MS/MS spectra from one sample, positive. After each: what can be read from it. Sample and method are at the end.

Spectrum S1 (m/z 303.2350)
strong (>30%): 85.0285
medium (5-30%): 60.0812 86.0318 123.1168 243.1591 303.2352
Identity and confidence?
Small ions: 85.0285 C4H5O2+, 60.0812 C3H10N+. Formula candidates: C17H35O2S+ (59% of fragment height). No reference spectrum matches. It comes off at 4.0 min.

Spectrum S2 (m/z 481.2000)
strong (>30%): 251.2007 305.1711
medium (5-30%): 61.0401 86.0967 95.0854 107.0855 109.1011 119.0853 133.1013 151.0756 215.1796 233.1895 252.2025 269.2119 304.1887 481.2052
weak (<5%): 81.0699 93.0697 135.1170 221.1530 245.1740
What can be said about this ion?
Small ions: 133.1013 C10H13+, 119.0853 C9H11+, 109.1011 C8H13+, 107.0855 C8H11+, 95.0854 C7H11+, 86.0967 C5H12N+. Formula candidates: C19H33N2O12+ (96% of fragment height); C23H33N2O7S+ (96% of fragment height). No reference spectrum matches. It comes off at 4.0 min.

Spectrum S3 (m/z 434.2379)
strong (>30%): 95.0855 [C7H11+] 109.1011 [C8H13+] 149.1325 [C11H17+] 205.1588 [C14H21O+] 223.1693 [C14H23O2+]
medium (5-30%): 81.0699 [C6H9+] 83.0857 [C6H11+] 93.0698 [C7H9+] 107.0855 [C8H11+] 114.0664 121.1011 [C9H13+] 123.1169 [C9H15+] 133.1008 [C10H13+] 135.1168 [C10H15+] 147.1168 [C11H15+] 161.1323 [C12H17+] 163.1484 [C12H19+] 177.1639 [C13H21+] 187.1482 [C14H19+] 224.1719 237.1852 [C15H25O2+] 241.1800 [C14H25O3+]
Best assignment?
C20H36NO9+; most likely C20H32O9 as [M+NH4]+. No structure assigned. It comes off at 4.0 min.

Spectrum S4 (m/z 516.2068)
strong (>30%): 139.1116 [C9H15O+] 157.1224 [C9H17O2+]
medium (5-30%): 69.0702 [C5H9+] 97.1012 [C7H13+] 111.1168 [C8H15+] 121.1012 [C9H13+] 149.0233 [C8H5O3+]
weak (<5%): 97.0647 [C6H9O+]
Identity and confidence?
Ion formula probably C23H34NO12+. It comes off at 4.0 min.

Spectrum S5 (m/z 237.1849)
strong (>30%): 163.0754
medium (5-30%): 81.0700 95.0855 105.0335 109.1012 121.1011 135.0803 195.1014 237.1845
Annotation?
Composition C15H25O2+; not identified further. Some main peaks are unassigned, so the spectrum may be mixed. It comes off at 4.0 min.

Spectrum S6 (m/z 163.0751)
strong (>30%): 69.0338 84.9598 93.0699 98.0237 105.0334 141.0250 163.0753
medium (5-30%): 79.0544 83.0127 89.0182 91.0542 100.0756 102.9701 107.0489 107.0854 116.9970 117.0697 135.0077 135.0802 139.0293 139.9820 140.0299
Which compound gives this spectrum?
Composition C10H11O2+; not identified further. It comes off at 4.1 min.

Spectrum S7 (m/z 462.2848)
strong (>30%): 209.1325 [C16H17+]
medium (5-30%): 119.0855 [C9H11+] 227.1429 [C16H19O+] 315.2104 [C24H27+] 333.2209 [C24H29O+] 351.2311 [C24H31O2+] 426.2635 [C26H36NO4+]
weak (<5%): 76.0394 [C2H6NO2+] 81.0699 [C6H9+] 199.1479 [C15H19+] 210.1355 408.2534 [C26H34NO3+]
Best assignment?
C26H40NO6+; most likely C26H39NO6 as [M+H]+. No structure assigned. It comes off at 4.1 min.
Possible structures for C26H39NO6 [M+H]+ (probability): CC(CCC(=O)NCC(=O)O)C1CCC2C3C(O)CC4=CC(=O)CCC4(C)C3CC(O)C12C (in silico), p=0.10 | other, p=0.90

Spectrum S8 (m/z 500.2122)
strong (>30%): 123.1168 [C9H15+] 141.1273 [C9H17O+] 147.0441 [C9H7O2+]
medium (5-30%): 97.1012 [C7H13+] 148.0475 159.1379 [C9H19O2+] 253.1947 [C19H25+] 271.2058 [C19H27O+] 289.2152 [C19H29O2+]
weak (<5%): 81.0700 [C6H9+] 141.0181 [C6H5O4+] 142.1309
Which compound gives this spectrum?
Ion formula probably C23H34NO11+. It comes off at 4.1 min.

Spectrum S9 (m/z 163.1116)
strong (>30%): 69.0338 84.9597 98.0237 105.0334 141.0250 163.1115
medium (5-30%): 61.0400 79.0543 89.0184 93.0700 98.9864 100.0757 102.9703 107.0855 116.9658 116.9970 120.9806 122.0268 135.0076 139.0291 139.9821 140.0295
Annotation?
Ion formula probably C11H15O+. Some main peaks are unassigned, so the spectrum may be mixed. It comes off at 4.1 min.

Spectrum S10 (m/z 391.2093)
strong (>30%): 149.0234 [C8H5O3+] 391.2088 [C20H32NaO6+ (precursor)]
medium (5-30%): 57.0704 [C4H9+] 71.0858 [C5H11+] 167.0341 [C8H7O4+]
Which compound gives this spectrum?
C20H32NaO6+; most likely C20H32O6 as [M+Na]+. No structure assigned. This scan alone may not settle the call. It comes off at 4.1 min.

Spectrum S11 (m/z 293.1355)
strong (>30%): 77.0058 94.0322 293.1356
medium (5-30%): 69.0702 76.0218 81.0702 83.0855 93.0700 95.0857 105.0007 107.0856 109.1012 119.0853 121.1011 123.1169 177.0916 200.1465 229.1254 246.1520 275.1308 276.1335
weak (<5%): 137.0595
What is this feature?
Ion formula probably C14H22NaO5+. This spectrum alone may not be enough to confirm it. Some main peaks are unassigned, so the spectrum may be mixed. It comes off at 4.1 min.

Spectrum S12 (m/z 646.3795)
strong (>30%): 281.2257 [C21H29+] 337.2535 [C24H33O+] 355.2622 [C24H35O2+] 399.2882 417.2982 [C26H41O4+]
medium (5-30%): 121.1015 [C9H13+] 133.1010 [C10H13+] 141.0184 [C6H5O4+] 185.1310 199.1485 [C15H19+] 237.1661 253.1951 [C19H25+] 299.2368 [C21H31O+] 307.2411 [C23H31+] 319.2429 [C24H31+] 356.2686 373.2743 [C24H37O3+] 381.2779 412.2851 413.2873 430.2930 435.3132
Which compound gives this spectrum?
Ion formula probably C32H56NO12+. Another ion of the same compound would help confirm this. It comes off at 4.1 min.

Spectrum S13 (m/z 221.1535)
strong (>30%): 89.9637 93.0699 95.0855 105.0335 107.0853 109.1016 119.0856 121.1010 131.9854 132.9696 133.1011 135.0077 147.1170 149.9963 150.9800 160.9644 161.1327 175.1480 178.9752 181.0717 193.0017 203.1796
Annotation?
Ion formula probably C14H21O2+. Some main peaks are unassigned, so the spectrum may be mixed. It comes off at 4.2 min.

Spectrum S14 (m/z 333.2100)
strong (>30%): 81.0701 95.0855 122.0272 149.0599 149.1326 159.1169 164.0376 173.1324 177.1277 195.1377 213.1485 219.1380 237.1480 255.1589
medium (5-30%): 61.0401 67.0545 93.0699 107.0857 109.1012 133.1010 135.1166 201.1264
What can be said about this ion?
Formula candidates: C17H33O4S+ (86% of fragment height). The first would be C17H32O4S as [M+H]+. Under C17H33O4S+: fragments: 255.1589 C14H23O4+, 237.1480 C14H21O3+, 219.1380 C14H19O2+, 213.1485 C12H21O3+, 201.1264 C14H17O+, 195.1377 C12H19O2+, 177.1277 C12H17O+, 173.1324 C13H17+, 159.1169 C12H15+, 149.1326 C11H17+, 149.0599 C9H9O2+, 135.1166 C10H15+, 133.1010 C10H13+, 109.1012 C8H13+, 107.0857 C8H11+, 95.0855 C7H11+, 93.0699 C7H9+, 81.0701 C6H9+, 67.0545 C5H7+. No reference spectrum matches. It comes off at 4.2 min.

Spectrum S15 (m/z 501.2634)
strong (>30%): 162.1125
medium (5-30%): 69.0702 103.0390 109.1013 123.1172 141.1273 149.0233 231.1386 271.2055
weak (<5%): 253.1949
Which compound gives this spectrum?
Small ions: 162.1125 C7H16NO3+, 141.1273 C9H17O+, 123.1172 C9H15+, 109.1013 C8H13+, 103.0390 C4H7O3+, 69.0702 C5H9+. No confident formula. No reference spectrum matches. It comes off at 4.2 min.

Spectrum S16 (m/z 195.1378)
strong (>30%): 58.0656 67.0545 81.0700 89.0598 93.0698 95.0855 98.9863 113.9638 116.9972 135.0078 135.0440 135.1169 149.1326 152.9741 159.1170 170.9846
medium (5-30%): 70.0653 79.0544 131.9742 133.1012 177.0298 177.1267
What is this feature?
Losses from the precursor: H2O to 177.1267, 2 H2O to 159.1170, CH2O2 to 149.1326, C2H4O2 to 135.1169. Small ions: 149.1326 C11H17+, 135.1169 C10H15+, 133.1012 C10H13+, 95.0855 C7H11+, 93.0698 C7H9+, 89.0598 C4H9O2+, 81.0700 C6H9+, 79.0544 C6H7+, 67.0545 C5H7+, 58.0656 C3H8N+. No confident formula. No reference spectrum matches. It comes off at 4.2 min.

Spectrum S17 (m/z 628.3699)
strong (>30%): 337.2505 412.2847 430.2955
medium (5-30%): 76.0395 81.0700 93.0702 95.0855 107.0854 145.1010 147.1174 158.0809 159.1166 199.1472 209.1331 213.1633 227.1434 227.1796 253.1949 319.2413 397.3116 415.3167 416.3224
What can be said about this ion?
C32H54NO11+; most likely C32H53NO11 as [M+H]+. No structure assigned. It comes off at 4.2 min.

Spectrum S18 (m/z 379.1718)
strong (>30%): 75.0265 [C3H7S+] 95.0854 [C7H11+] 123.1166 [C9H15+] 319.1530 361.2375
medium (5-30%): 55.0546 [C4H7+] 76.0395 [C2H6NO2+] 81.0699 [C6H9+] 83.0856 [C6H11+] 93.0700 [C7H9+] 97.1008 [C7H13+] 107.0857 [C8H11+] 109.1011 [C8H13+] 115.0579 [C6H11S+] 125.0962 [C8H13O+] 133.1008 [C10H13+] 159.0492 165.0909 [C10H13O2+] 200.1101 [C10H18NOS+] 202.1239 248.1146 [C11H22NOS2+] 250.1290 [C11H24NOS2+]
Identity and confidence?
C16H31N2O4S2+; most likely C16H30N2O4S2 as [M+H]+. No structure assigned. This scan alone may not settle the call. It comes off at 4.2 min.

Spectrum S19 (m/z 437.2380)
strong (>30%): 207.1743 [C14H23O+] 225.1852 [C14H25O2+] 261.1820
medium (5-30%): 81.0700 [C6H9+] 83.0855 [C6H11+] 95.0854 [C7H11+] 97.1011 [C7H13+] 107.0856 [C8H11+] 109.1011 [C8H13+] 123.1170 [C9H15+] 133.1013 [C10H13+] 135.1167 [C10H15+] 141.0181 [C6H5O4+] 163.1486 [C12H19+] 179.1795 [C13H23+] 181.1586 [C12H21O+] 189.1636 [C14H21+] 197.1898 [C13H25O+] 199.1691 [C12H23O2+] 209.1537 [C13H21O2+] 217.0329 245.1741 [C13H25O4+]
Which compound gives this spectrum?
C20H37O10+; most likely C20H36O10 as [M+H]+. No structure assigned. Class: Fatty Acyls. It comes off at 4.2 min.

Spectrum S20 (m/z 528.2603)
strong (>30%): 309.1384 [C16H23NO3S+•] 309.2566 [C23H33+] 337.2516 [C24H33O+] 355.2630 [C24H35O2+] 430.2947 [C26H40NO4+]
medium (5-30%): 76.0394 [C2H6NO2+] 81.0700 [C6H9+] 95.0854 [C7H11+] 107.0856 [C8H11+] 119.0855 [C9H11+] 145.1011 [C11H13+] 147.1166 [C11H15+] 159.1168 [C12H15+] 161.1326 [C12H17+] 185.1328 [C14H17+] 199.1481 [C15H19+] 215.1790 [C16H23+] 227.1794 [C17H23+] 299.2362 [C21H31O+] 319.2416 [C24H31+] 327.1482 [C13H27O7S+] 412.2829 [C23H40O6+•]
What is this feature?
C26H42NO8S+; most likely C26H41NO8S as [M+H]+. No structure assigned. Class: Steroids and steroid derivatives. It comes off at 4.2 min.
Possible structures for C26H41NO8S [M+H]+ (probability): CC(CCC(=O)NCC(=O)O)C1CCC2C3CCC4CC(OS(=O)(=O)O)CCC4(C)C3CC(=O)C12C (in silico), p=0.12 | other, p=0.88

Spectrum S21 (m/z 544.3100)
strong (>30%): 61.0400 151.0753 [C9H11O2+] 163.0753 [C10H11O2+] 191.1065 [C12H15O2+] 289.1792 [C18H25O3+]
medium (5-30%): 152.0786 164.0789 175.0753 [C11H11O2+] 192.1102 217.0862 [C13H13O3+] 290.1824 307.1891 [C18H27O4+] 315.2311 [C21H31O2+]
weak (<5%): 109.1012 [C8H13+] 139.1117 [C9H15O+] 291.0834 297.2210 [C21H29O+]
Which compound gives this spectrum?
Ion formula probably C27H46NO10+. It comes off at 4.2 min.

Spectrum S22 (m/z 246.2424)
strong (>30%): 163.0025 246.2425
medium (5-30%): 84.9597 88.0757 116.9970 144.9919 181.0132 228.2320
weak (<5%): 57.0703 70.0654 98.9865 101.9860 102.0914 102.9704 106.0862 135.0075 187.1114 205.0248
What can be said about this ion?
C14H32NO2+; most likely C14H28O2 as [M+NH4]+. No structure assigned. It comes off at 4.3 min.

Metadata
Species: Homo sapiens
Mass spectrometer: Q Exactive
Preparation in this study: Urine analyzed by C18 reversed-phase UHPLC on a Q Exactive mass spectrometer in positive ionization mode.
Material: urine
Method: C18 RP-UHPLC positive mode, Q Exactive
Clinical group: healthy
Title: SEED Grants - - Urine
